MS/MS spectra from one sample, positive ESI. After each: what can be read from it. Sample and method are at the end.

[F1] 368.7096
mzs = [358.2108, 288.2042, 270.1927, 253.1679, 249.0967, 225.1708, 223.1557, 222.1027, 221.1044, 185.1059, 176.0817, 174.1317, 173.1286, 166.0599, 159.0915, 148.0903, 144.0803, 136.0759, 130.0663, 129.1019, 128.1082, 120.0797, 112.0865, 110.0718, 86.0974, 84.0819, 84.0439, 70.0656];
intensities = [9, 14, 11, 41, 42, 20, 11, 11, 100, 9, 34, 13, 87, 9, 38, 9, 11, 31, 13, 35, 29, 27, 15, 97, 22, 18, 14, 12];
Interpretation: By mass alone: 144.0803 C10H10N+, 136.0759 C8H10NO+, 120.0797 C8H10N+, 84.0439 C4H6NO+, 70.0656 C4H8N+. No formula scored well. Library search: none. Retention 2.8 min.

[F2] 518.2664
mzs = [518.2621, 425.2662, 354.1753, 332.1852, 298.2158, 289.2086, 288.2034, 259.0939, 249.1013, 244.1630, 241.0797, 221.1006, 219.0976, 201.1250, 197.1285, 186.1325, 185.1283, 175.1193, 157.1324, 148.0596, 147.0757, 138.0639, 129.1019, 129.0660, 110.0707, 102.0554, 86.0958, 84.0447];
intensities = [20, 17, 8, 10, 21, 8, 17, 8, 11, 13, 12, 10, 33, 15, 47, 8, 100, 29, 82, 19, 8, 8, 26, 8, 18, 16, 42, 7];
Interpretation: By mass alone: 147.0757 C5H11N2O3+, 110.0707 C5H8N3+, 102.0554 C4H8NO2+, 86.0958 C5H12N+, 84.0447 C4H6NO+. No formula scored well. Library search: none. Retention 2.8 min.

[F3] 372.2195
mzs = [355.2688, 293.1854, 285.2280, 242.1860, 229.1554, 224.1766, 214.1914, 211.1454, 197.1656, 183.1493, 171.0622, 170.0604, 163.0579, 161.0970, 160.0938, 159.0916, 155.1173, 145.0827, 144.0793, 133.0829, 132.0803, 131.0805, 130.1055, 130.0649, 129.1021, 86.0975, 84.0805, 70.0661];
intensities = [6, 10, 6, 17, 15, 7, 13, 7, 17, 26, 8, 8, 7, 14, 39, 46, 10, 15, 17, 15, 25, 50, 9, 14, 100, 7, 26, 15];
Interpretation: By mass alone: 132.0803 C9H10N+, 131.0805 C5H11N2O2+, 130.0649 C9H8N+, 84.0805 C5H10N+. No formula scored well. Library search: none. Retention 2.8 min.

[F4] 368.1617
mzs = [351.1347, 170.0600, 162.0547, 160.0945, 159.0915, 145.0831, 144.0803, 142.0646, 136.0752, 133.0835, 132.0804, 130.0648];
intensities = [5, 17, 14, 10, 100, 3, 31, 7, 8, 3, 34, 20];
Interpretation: [M+H]+ of C20H21N3O4; probably Tryptophyltyrosine, NC(Cc1c[nH]c2ccccc12)C(=O)NC(Cc1ccc(O)cc1)C(=O)O or a near isomer. Likely class: Carboxylic acids and derivatives. Retention 2.8 min.
Structure candidates for C20H21N3O4 [M+H]+, most likely first: Tryptophyltyrosine, NC(Cc1c[nH]c2ccccc12)C(=O)NC(Cc1ccc(O)cc1)C(=O)O, p=70% | YW dipeptide, NC(Cc1ccc(O)cc1)C(=O)NC(Cc1c[nH]c2ccccc12)C(=O)O, p=4% | something else, p=26%
Peak assignments: 351.1347: C20H19N2O4+ (loss of NH3) | 170.0600: C11H8NO+ | 162.0547: C9H8NO2+ | 159.0915: C10H11N2+ | 144.0803: C10H10N+ | 142.0646: C10H8N+ | 136.0752: C8H10NO+ | 132.0804: C9H10N+ | 130.0648: C9H8N+

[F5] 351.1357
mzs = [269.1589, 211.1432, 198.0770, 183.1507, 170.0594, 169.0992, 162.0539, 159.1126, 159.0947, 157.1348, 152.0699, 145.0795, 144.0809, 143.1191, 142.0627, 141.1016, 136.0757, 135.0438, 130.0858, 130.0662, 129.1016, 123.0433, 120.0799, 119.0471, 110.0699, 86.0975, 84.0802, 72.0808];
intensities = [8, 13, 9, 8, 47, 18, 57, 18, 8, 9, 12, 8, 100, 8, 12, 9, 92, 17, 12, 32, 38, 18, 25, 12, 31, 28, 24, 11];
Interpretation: By mass alone: 144.0809 C10H10N+, 136.0757 C8H10NO+, 120.0799 C8H10N+, 84.0802 C5H10N+, 72.0808 C4H10N+. No formula scored well. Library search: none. Retention 2.8 min.

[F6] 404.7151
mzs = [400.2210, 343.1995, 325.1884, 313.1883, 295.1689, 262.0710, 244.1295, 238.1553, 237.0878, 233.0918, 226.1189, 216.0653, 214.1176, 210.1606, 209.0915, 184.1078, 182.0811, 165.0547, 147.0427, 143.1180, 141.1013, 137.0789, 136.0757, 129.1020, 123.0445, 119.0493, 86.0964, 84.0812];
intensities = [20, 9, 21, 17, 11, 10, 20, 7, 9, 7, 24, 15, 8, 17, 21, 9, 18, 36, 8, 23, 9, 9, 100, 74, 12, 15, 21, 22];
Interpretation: By mass alone: 143.1180 C7H15N2O+, 136.0757 C8H10NO+, 123.0445 C7H7O2+, 86.0964 C5H12N+, 84.0812 C5H10N+. No formula scored well. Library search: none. Retention 2.8 min.

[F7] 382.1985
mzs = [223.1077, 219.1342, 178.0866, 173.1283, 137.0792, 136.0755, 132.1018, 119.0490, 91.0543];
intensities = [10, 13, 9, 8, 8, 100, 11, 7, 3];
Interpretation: Likely formula C18H27N3O6 ([M+H]+, ion C18H28N3O6+). Retention 2.9 min.
Structure candidates for C18H27N3O6 [M+H]+, most likely first: Tyr-Ser-Leu, CC(C)CC(NC(=O)C(CO)NC(=O)C(N)Cc1ccc(O)cc1)C(=O)O, p=30% | Tyr-Ser-Ile, CCC(C)C(NC(=O)C(CO)NC(=O)C(N)Cc1ccc(O)cc1)C(=O)O, p=3% | something else, p=67%
Peak assignments: 223.1077: C11H15N2O3+ | 219.1342: C9H19N2O4+ | 178.0866: C10H12NO2+ | 173.1283: C8H17N2O2+ | 136.0755: C8H10NO+ | 132.1018: C6H14NO2+ | 119.0490: C8H7O+

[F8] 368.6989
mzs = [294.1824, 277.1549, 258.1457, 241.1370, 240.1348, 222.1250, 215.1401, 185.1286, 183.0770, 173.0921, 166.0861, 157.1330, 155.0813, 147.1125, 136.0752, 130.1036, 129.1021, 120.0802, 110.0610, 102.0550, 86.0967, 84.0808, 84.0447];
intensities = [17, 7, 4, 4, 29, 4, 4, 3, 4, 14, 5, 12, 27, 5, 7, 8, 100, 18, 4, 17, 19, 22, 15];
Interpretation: By mass alone: 120.0802 C8H10N+, 102.0550 C4H8NO2+, 86.0967 C5H12N+, 84.0808 C5H10N+, 84.0447 C4H6NO+. No formula scored well. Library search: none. Retention 2.9 min.

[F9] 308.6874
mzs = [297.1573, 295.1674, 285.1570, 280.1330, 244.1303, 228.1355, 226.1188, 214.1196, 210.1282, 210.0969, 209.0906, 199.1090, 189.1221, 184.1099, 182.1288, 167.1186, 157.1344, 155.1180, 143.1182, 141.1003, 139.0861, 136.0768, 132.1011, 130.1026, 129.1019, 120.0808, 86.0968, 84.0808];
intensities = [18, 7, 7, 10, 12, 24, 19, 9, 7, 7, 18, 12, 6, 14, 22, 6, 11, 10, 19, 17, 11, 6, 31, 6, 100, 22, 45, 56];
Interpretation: By mass alone: 86.0968 C5H12N+, 84.0808 C5H10N+. No formula scored well. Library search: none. Retention 2.9 min.

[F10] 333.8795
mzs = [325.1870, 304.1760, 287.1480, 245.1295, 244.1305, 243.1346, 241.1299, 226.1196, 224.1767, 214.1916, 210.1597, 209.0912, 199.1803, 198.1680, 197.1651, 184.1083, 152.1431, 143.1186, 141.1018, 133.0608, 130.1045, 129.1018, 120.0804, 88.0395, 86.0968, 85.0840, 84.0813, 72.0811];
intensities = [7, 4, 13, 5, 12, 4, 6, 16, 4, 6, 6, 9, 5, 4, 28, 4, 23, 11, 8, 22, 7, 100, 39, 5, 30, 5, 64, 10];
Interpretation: By mass alone: 120.0804 C8H10N+, 86.0968 C5H12N+, 84.0813 C5H10N+, 72.0811 C4H10N+. No formula scored well. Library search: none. Retention 2.9 min.

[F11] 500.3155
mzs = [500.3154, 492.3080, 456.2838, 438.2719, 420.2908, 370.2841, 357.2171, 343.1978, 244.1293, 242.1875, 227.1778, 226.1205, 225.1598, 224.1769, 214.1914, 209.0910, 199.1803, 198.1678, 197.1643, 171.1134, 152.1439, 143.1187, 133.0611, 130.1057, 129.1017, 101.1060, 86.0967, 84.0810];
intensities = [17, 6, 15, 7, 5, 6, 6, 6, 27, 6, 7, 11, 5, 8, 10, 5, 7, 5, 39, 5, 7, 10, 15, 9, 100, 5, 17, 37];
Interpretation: By mass alone: 152.1439 C10H18N+, 86.0967 C5H12N+, 84.0810 C5H10N+. No formula scored well. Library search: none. Retention 2.9 min.

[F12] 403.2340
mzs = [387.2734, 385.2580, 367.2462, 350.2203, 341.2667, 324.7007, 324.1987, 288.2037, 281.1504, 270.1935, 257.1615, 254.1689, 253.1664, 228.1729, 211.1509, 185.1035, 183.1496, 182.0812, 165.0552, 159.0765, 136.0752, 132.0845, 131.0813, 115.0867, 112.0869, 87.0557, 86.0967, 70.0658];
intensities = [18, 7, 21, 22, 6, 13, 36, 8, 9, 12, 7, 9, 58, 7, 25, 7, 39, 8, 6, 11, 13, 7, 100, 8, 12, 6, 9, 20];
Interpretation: By mass alone: 115.0867 C5H11N2O+, 87.0557 C3H7N2O+, 86.0967 C5H12N+, 70.0658 C4H8N+. No formula scored well. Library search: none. Retention 3.0 min.

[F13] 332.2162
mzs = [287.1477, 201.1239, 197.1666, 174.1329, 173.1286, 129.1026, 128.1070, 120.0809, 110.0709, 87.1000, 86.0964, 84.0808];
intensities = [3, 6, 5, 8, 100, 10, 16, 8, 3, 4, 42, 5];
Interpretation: [M+H]+ of C15H29N3O5; a weak lead is Ser-Ile-Leu, CCC(C)C(NC(=O)C(N)CO)C(=O)NC(CC(C)C)C(=O)O or something close to it. Likely class: Carboxylic acids and derivatives. Retention 3.0 min.
Structure candidates for C15H29N3O5 [M+H]+, most likely first: Ser-Ile-Ile, CCC(C)C(NC(=O)C(NC(=O)C(N)CO)C(C)CC)C(=O)O, p=16% | Ser-Ile-Leu, CCC(C)C(NC(=O)C(N)CO)C(=O)NC(CC(C)C)C(=O)O, p=10% | Ser-Leu-Leu, CC(C)CC(NC(=O)C(CC(C)C)NC(=O)C(N)CO)C(=O)O, p=4% | Ser-Leu-Ile, CCC(C)C(NC(=O)C(CC(C)C)NC(=O)C(N)CO)C(=O)O, p=4% | something else, p=66%
Peak assignments: 201.1239: C9H17N2O3+ | 173.1286: C8H17N2O2+ | 128.1070: C7H14NO+ | 120.0809: C8H10N+ | 86.0964: C5H12N+ | 84.0808: C5H10N+

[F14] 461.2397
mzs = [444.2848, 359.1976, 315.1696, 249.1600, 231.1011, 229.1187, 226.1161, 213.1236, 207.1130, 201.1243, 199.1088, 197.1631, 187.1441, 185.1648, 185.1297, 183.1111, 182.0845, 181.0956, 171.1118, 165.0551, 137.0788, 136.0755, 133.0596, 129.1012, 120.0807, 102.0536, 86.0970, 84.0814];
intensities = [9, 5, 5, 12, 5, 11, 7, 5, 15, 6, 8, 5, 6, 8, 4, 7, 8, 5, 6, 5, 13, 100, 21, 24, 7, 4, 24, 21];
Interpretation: By mass alone: 136.0755 C8H10NO+, 120.0807 C8H10N+, 86.0970 C5H12N+, 84.0814 C5H10N+. No formula scored well. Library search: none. Retention 3.0 min.

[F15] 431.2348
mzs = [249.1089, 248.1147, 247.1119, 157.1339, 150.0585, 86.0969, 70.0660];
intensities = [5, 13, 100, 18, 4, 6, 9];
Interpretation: By mass alone: 157.1339 C8H17N2O+, 86.0969 C5H12N+. No formula scored well. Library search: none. Retention 3.0 min.

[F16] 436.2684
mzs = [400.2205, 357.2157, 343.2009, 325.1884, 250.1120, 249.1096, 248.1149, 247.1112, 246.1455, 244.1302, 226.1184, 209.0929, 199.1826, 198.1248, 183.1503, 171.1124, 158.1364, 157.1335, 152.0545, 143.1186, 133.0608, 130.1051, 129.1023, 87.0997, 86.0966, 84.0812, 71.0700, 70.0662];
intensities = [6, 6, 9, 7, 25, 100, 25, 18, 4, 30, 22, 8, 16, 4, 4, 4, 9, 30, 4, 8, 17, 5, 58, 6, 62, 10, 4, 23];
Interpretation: By mass alone: 157.1335 C8H17N2O+, 86.0966 C5H12N+, 84.0812 C5H10N+. No formula scored well. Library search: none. Retention 3.0 min.

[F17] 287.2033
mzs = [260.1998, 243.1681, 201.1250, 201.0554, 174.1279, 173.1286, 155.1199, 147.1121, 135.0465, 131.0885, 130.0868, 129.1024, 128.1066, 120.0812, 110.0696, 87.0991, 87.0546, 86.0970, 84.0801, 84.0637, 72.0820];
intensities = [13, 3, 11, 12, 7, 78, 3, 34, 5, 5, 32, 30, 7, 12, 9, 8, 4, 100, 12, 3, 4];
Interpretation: By mass alone: 147.1121 C6H15N2O2+, 86.0970 C5H12N+, 84.0801 C5H10N+. No formula scored well. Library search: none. Retention 3.0 min.

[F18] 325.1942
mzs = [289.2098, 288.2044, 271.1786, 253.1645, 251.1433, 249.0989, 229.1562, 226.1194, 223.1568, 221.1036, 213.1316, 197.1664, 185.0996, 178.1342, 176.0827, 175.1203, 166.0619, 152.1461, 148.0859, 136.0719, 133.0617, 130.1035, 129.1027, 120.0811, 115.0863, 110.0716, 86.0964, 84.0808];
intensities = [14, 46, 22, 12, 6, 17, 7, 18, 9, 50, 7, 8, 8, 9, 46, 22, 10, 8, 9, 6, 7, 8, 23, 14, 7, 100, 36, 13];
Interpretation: By mass alone: 120.0811 C8H10N+, 115.0863 C5H11N2O+, 86.0964 C5H12N+, 84.0808 C5H10N+. No formula scored well. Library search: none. Retention 3.0 min.

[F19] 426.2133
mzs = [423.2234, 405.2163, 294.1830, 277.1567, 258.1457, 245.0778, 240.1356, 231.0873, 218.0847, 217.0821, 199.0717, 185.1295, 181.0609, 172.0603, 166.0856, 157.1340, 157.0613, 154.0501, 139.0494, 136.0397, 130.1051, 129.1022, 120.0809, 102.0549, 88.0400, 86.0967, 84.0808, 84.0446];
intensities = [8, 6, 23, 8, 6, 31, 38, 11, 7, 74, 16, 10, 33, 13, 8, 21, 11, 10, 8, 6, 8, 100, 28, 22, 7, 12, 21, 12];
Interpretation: By mass alone: 157.1340 C8H17N2O+, 154.0501 C7H8NO3+, 139.0494 C6H7N2O2+, 120.0809 C8H10N+, 102.0549 C4H8NO2+, 88.0400 C3H6NO2+, 86.0967 C5H12N+, 84.0808 C5H10N+, 84.0446 C4H6NO+. No formula scored well. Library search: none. Retention 3.1 min.

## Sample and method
Organism: Homo sapiens
MS platform: maXis
Study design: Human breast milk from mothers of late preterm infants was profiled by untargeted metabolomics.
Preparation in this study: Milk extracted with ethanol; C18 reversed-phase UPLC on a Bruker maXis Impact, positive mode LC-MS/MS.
Clinical group: healthy
Material: breast milk
Method: C18 RP-UPLC, positive mode, Bruker maXis Impact
Extract: ethanol
Accession: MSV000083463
